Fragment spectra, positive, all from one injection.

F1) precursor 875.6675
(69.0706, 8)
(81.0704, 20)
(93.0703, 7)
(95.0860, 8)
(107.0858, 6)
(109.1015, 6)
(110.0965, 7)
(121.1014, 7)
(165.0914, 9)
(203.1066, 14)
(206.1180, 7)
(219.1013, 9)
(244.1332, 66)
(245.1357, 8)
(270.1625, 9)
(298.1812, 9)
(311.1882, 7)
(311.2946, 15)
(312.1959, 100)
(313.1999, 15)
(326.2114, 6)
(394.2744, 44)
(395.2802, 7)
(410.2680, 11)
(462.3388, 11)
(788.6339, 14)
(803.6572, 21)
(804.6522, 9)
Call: Small ions: 165.0914 C10H13O2+, 110.0965 C7H12N+, 109.1015 C8H13+, 107.0858 C8H11+, 95.0860 C7H11+, 93.0703 C7H9+, 81.0704 C6H9+. It comes off at 9.2 min.

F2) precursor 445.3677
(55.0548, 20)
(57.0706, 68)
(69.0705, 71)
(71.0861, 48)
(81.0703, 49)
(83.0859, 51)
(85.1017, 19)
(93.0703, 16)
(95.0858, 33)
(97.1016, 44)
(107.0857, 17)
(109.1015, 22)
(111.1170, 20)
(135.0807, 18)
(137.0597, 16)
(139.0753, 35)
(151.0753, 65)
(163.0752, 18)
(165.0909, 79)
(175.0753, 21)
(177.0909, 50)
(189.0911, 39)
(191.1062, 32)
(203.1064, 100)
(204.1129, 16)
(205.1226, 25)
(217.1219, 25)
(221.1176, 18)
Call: Small ions: 135.0807 C9H11O+, 111.1170 C8H15+, 109.1015 C8H13+, 107.0857 C8H11+, 97.1016 C7H13+, 95.0858 C7H11+, 93.0703 C7H9+, 85.1017 C6H13+, 83.0859 C6H11+, 81.0703 C6H9+, 71.0861 C5H11+, 69.0705 C5H9+, 55.0548 C4H7+. It comes off at 9.2 min.

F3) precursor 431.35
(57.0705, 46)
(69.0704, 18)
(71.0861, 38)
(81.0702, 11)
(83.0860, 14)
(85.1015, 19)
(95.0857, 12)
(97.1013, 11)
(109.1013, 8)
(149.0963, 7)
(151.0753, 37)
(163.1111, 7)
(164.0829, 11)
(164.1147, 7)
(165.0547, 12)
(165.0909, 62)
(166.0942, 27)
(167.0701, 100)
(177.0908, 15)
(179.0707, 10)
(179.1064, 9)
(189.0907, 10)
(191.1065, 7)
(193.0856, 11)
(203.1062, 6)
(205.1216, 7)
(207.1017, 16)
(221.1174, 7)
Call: Small ions: 149.0963 C10H13O+, 109.1013 C8H13+, 97.1013 C7H13+, 95.0857 C7H11+, 85.1015 C6H13+, 83.0860 C6H11+, 81.0702 C6H9+, 71.0861 C5H11+, 69.0704 C5H9+. It comes off at 9.2 min.

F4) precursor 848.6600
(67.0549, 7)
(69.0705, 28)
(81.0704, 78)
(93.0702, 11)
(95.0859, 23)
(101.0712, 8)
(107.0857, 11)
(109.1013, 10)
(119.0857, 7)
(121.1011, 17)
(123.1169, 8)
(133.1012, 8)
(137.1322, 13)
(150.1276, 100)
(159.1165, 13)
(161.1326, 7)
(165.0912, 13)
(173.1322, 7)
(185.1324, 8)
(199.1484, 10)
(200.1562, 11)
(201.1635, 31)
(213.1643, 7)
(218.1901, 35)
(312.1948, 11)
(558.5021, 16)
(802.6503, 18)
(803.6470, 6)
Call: Small ions: 173.1322 C13H17+, 161.1326 C12H17+, 159.1165 C12H15+, 150.1276 C10H16N+, 137.1322 C10H17+, 119.0857 C9H11+, 109.1013 C8H13+, 107.0857 C8H11+, 101.0712 C4H9N2O+, 95.0859 C7H11+, 93.0702 C7H9+, 81.0704 C6H9+, 69.0705 C5H9+. It comes off at 9.2 min.

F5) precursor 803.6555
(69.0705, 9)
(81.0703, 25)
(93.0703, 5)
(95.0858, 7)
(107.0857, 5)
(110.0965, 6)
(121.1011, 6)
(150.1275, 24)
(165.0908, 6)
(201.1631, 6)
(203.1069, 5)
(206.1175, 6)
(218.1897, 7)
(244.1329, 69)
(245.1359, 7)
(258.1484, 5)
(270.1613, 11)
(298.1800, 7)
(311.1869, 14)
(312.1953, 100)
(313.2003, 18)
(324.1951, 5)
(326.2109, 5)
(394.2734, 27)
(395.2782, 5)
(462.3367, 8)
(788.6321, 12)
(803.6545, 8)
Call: Small ions: 150.1275 C10H16N+, 110.0965 C7H12N+, 95.0858 C7H11+, 81.0703 C6H9+, 69.0705 C5H9+. It comes off at 9.2 min.

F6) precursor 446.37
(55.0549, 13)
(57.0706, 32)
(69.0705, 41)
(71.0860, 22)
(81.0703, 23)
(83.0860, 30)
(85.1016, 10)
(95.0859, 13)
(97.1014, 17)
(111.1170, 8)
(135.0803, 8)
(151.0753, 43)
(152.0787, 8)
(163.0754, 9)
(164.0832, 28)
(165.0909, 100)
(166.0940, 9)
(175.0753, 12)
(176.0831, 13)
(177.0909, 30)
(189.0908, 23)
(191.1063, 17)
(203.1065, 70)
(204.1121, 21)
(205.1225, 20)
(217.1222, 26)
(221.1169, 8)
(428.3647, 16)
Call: Small ions: 135.0803 C9H11O+, 111.1170 C8H15+, 97.1014 C7H13+, 95.0859 C7H11+, 85.1016 C6H13+, 83.0860 C6H11+, 81.0703 C6H9+, 71.0860 C5H11+, 69.0705 C5H9+. It comes off at 9.2 min.

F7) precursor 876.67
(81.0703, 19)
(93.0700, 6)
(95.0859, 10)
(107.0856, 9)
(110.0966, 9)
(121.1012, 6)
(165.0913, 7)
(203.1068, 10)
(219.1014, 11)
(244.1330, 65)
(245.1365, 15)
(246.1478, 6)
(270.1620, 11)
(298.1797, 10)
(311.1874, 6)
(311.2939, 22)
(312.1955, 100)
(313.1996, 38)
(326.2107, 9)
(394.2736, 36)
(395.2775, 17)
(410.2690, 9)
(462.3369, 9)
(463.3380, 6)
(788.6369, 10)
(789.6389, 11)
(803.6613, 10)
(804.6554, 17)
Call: Small ions: 165.0913 C10H13O2+, 110.0966 C7H12N+, 107.0856 C8H11+, 95.0859 C7H11+, 93.0700 C7H9+, 81.0703 C6H9+. It comes off at 9.2 min.

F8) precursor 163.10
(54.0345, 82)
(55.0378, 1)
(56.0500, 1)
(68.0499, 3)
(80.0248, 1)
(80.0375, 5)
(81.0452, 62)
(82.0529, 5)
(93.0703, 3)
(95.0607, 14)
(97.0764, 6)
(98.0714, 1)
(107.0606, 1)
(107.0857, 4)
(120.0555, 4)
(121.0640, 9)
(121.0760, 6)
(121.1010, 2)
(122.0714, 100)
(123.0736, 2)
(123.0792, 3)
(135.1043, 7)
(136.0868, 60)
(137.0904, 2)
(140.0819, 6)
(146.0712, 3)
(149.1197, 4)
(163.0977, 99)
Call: Small ions: 95.0607 C5H7N2+, 81.0452 C4H5N2+. It comes off at 9.3 min.

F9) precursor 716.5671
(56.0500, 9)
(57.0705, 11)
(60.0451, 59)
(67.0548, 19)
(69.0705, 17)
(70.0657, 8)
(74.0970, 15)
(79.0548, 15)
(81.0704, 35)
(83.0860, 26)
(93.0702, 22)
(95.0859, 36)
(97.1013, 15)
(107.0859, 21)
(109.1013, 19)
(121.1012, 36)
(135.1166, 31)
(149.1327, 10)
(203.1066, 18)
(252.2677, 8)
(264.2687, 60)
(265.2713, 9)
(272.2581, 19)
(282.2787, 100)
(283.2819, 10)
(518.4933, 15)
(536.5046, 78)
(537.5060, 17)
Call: Small ions: 149.1327 C11H17+, 109.1013 C8H13+, 107.0859 C8H11+, 97.1013 C7H13+, 95.0859 C7H11+, 93.0702 C7H9+, 83.0860 C6H11+, 81.0704 C6H9+, 79.0548 C6H7+, 74.0970 C4H12N+, 70.0657 C4H8N+, 69.0705 C5H9+, 67.0548 C5H7+, 57.0705 C4H9+, 56.0500 C3H6N+. It comes off at 9.2 min.

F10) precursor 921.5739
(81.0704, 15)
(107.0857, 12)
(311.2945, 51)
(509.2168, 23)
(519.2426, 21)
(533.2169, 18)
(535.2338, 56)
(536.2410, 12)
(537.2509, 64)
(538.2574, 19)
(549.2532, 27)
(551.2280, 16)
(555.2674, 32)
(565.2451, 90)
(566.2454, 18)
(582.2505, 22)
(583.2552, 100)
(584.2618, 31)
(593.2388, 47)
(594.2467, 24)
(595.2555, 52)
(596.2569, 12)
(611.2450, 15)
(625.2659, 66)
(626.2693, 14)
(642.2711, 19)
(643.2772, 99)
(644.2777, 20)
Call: Small ions: 107.0857 C8H11+, 81.0704 C6H9+. It comes off at 9.2 min.

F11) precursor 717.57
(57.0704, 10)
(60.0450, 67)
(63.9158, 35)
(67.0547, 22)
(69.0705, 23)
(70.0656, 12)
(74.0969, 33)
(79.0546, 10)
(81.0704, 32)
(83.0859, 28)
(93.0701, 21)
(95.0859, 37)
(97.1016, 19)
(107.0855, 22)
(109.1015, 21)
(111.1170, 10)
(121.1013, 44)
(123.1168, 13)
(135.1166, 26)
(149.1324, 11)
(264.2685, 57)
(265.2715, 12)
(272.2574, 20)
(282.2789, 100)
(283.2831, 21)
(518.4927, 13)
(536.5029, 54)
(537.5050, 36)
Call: Likely the lipid HexCer 34:1;O3 (C40H77NO9, [M+H]+). What was isolated is the M+1 isotope of that ion. It comes off at 9.2 min.

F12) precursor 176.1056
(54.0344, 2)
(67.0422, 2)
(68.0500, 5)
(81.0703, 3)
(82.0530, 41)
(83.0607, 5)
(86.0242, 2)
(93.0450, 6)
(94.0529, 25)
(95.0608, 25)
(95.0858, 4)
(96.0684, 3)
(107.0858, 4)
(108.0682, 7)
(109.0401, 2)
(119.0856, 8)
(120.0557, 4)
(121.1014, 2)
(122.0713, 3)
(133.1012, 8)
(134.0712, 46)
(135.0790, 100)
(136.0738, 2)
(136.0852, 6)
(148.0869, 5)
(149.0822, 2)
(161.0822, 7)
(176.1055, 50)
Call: Small ions: 161.0822 C8H9N4+, 134.0712 C7H8N3+, 119.0856 C9H11+. It comes off at 9.2 min.

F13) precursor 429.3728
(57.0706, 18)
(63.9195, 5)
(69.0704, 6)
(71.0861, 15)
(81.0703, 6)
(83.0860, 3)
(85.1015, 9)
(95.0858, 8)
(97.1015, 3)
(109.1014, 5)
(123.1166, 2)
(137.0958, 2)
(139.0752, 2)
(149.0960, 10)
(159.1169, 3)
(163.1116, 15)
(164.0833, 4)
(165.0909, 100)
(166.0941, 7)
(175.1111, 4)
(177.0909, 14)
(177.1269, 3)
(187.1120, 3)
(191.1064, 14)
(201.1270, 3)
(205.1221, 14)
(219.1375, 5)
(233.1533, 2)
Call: Small ions: 163.1116 C11H15O+, 149.0960 C10H13O+, 95.0858 C7H11+, 85.1015 C6H13+, 81.0703 C6H9+, 71.0861 C5H11+, 69.0704 C5H9+. It comes off at 9.2 min.

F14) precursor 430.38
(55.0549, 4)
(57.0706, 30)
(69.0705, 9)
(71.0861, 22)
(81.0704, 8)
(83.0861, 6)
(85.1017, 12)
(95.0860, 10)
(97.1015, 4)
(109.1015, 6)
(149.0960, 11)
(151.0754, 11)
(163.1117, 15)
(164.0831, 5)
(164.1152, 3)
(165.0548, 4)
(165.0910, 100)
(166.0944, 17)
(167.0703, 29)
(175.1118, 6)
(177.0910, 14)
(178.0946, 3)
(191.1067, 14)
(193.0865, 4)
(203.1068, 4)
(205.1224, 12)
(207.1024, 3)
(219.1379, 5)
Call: Small ions: 163.1117 C11H15O+, 149.0960 C10H13O+, 109.1015 C8H13+, 95.0860 C7H11+, 85.1017 C6H13+, 83.0861 C6H11+, 81.0704 C6H9+, 71.0861 C5H11+, 69.0705 C5H9+. It comes off at 9.2 min.

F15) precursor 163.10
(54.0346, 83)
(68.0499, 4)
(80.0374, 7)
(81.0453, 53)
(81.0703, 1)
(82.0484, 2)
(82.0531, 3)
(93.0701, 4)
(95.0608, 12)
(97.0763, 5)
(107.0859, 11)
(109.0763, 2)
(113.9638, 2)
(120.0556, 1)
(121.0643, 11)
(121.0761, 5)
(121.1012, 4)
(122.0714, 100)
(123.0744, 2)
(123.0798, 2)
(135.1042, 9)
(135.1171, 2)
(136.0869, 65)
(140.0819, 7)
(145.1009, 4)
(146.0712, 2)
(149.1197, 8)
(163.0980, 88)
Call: Small ions: 107.0859 C8H11+, 95.0608 C5H7N2+, 81.0453 C4H5N2+. It comes off at 9.2 min.

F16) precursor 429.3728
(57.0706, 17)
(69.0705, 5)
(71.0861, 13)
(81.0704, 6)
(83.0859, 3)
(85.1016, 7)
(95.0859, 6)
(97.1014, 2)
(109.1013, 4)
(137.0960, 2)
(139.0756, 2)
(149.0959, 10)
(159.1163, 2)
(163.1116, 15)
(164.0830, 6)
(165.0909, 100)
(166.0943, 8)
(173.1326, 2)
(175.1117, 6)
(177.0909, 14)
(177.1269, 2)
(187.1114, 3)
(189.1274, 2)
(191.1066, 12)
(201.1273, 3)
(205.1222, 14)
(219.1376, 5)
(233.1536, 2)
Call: Small ions: 163.1116 C11H15O+, 149.0959 C10H13O+, 95.0859 C7H11+, 85.1016 C6H13+, 81.0704 C6H9+, 71.0861 C5H11+. It comes off at 9.2 min.

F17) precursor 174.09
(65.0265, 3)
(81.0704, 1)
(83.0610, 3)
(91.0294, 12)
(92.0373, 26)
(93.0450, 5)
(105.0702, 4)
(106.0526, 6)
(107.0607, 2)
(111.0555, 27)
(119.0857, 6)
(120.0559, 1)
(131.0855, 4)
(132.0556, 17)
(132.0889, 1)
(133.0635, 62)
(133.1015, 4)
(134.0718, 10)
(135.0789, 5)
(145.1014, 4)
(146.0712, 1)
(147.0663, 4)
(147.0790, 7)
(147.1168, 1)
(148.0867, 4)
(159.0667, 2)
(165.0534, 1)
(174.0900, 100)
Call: Small ions: 147.0663 C7H7N4+, 134.0718 C7H8N3+, 132.0556 C7H6N3+, 131.0855 C10H11+, 119.0857 C9H11+, 105.0702 C8H9+. It comes off at 9.3 min.

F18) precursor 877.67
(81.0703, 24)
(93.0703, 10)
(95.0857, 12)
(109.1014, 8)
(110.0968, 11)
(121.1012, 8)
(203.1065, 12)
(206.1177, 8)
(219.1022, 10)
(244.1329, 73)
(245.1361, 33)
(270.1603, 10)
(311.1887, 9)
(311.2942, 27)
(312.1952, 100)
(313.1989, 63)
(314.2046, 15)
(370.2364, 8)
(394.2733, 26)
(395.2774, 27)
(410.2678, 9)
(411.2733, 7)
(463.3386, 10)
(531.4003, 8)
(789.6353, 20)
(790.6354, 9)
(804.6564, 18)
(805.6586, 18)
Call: Small ions: 110.0968 C7H12N+, 109.1014 C8H13+, 95.0857 C7H11+, 93.0703 C7H9+, 81.0703 C6H9+. It comes off at 9.2 min.

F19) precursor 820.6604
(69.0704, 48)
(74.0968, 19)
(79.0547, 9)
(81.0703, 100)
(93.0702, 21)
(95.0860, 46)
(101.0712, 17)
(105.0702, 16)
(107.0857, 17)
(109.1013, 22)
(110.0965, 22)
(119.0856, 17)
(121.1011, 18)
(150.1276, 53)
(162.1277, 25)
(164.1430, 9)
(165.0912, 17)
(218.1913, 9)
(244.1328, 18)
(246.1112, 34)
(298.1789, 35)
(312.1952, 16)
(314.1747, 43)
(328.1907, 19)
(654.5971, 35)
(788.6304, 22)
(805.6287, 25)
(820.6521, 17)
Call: Small ions: 162.1277 C11H16N+, 150.1276 C10H16N+, 119.0856 C9H11+, 110.0965 C7H12N+, 109.1013 C8H13+, 107.0857 C8H11+, 105.0702 C8H9+, 101.0712 C4H9N2O+, 95.0860 C7H11+, 93.0702 C7H9+, 81.0703 C6H9+, 79.0547 C6H7+, 74.0968 C4H12N+, 69.0704 C5H9+. It comes off at 9.3 min.

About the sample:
Sample origin: Euphorbiaceae
MS platform: Q-Exactive Plus
Study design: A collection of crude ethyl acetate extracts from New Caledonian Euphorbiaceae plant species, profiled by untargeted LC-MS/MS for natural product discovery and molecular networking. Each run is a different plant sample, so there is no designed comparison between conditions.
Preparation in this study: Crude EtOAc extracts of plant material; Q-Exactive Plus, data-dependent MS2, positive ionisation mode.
Material: plant crude extract
Setting: New Caledonia
Method: Q-Exactive Plus, ddMS2, positive mode
Extract: ethyl acetate
Title: New Caledonian Euphorbiaceae part1
